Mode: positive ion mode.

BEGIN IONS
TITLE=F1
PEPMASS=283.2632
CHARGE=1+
55.0547 46 C4H7+
57.0704 100 C4H9+
60.0449 16
67.0546 22 C5H7+
69.0703 66 C5H9+
71.0859 54 C5H11+
80.9481 68
81.0700 50 C6H9+
83.0858 46 C6H11+
85.1015 30 C6H13+
89.0598 55
93.0699 18 C7H9+
95.0856 45 C7H11+
97.0649 27 C6H9O+
97.1013 59 C7H13+
107.0856 23 C8H11+
109.1014 64 C8H13+
111.1170 31 C8H15+
121.1014 56 C9H13+
123.1172 17 C9H15+
133.0862 37
135.1172 53 C10H15+
137.1327 17 C10H17+
149.1326 43 C11H17+
153.1275 19 C10H17O+
163.1480 23
240.2693 21
247.2422 20 C18H31+ (loss of 2 H2O)
END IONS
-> Ion C18H35O2+, likely [M+H]+ of C18H34O2; structure open. Retention 359 s.

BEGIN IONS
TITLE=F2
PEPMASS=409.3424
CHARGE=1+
55.0547 8 C4H7+
72.0811 100 C4H10N+
80.9481 8
89.0597 5
90.9767 12
91.8919 12
105.0701 5 C8H9+
109.1013 10 C8H13+
133.0861 7
149.0237 11 C8H5O3+
151.0755 21 C9H11O2+
163.0969 5
191.1070 9 C12H15O2+
195.1229 6
203.1799 5 C15H23+
296.2948 8 C19H38NO+
343.2225 9
377.3310 4
END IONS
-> Tentative composition C24H45N2O3+. Retention 391 s.

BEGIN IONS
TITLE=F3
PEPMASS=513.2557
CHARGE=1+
57.0704 40 C4H9+
71.0858 44 C5H11+
73.0289 6 C3H5O2+
80.0546 10
83.0857 6 C6H11+
85.1013 24 C6H13+
87.0442 18 C4H7O2+
89.0598 100
91.8904 9
91.8929 6
99.0805 49 C6H11O+
117.0912 12 C6H13O2+
133.0862 66
134.0894 7
177.1128 23
193.9087 6
221.1384 12
238.1033 8 C16H13FN+
280.1494 8 C19H19FN+
336.1761 24
337.1791 7
340.2923 9
341.4204 6
378.2228 100
379.2265 22
392.2015 8
404.2021 18
409.3569 6
END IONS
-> Tentative composition C32H34FN2O3+. This ion alone may not settle the call. Retention 345 s.

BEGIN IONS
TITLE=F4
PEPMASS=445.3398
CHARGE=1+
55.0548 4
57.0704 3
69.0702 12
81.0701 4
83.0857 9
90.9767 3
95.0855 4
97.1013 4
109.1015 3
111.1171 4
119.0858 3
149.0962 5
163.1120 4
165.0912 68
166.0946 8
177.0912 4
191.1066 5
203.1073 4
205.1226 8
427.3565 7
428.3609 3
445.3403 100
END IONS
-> By mass alone: 163.1120 C11H15O+, 149.0962 C10H13O+, 119.0858 C9H11+, 111.1171 C8H15+, 97.1013 C7H13+, 95.0855 C7H11+, 83.0857 C6H11+, 81.0701 C6H9+, 69.0702 C5H9+, 57.0704 C4H9+, 55.0548 C4H7+. Tentative formulas, best first: C22H45N4O5+ 0.16. Retention 411 s.

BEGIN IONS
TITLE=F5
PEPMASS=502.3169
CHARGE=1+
55.0547 6 C4H7+
57.0207 6
81.0699 8 C6H9+
85.0650 11 C5H9O+
90.9769 12
91.0543 6 C7H7+ benzyl/tropylium
91.8902 11
91.8928 15
97.1172 7
103.8689 7
109.0649 7 C7H9O+
111.0806 8 C7H11O+
133.1015 100 C10H13+
134.1050 11
149.0964 26 C10H13O+
171.1019 14 C9H15O3+
189.1126 9 C9H17O4+
225.0998 8
331.8934 8
END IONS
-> Likely CCCc1ccc(C2OC(C(O)CO)C3OC(c4ccc(CCC)cc4)OC(CCC)C3O2)cc1 (C29H40O6, [M+NH4]+). Retention 387 s.
Candidates for C29H40O6 [M+NH4]+, with the chance of each: CCCc1ccc(C2OC(C(O)CO)C3OC(c4ccc(CCC)cc4)OC(CCC)C3O2)cc1 (0.73); none of these (0.27)

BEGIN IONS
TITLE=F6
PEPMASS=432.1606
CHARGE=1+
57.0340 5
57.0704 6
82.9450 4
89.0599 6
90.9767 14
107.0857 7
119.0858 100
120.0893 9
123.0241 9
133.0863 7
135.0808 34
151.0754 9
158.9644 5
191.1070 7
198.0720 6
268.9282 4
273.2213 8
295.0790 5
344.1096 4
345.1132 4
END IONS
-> By mass alone: 135.0808 C9H11O+, 133.0863 C6H13O3+, 119.0858 C9H11+, 107.0857 C8H11+, 89.0599 C4H9O2+, 57.0704 C4H9+, 57.0340 C3H5O+. Retention 360 s.

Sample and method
Organism or sample type: Homo sapiens
Acquired on: Q Exactive
Study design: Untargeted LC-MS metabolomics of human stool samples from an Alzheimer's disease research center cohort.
Sample: material: stool
Title: U19 Stanford ADRC Samples
Keywords: metabolomics, stool samples
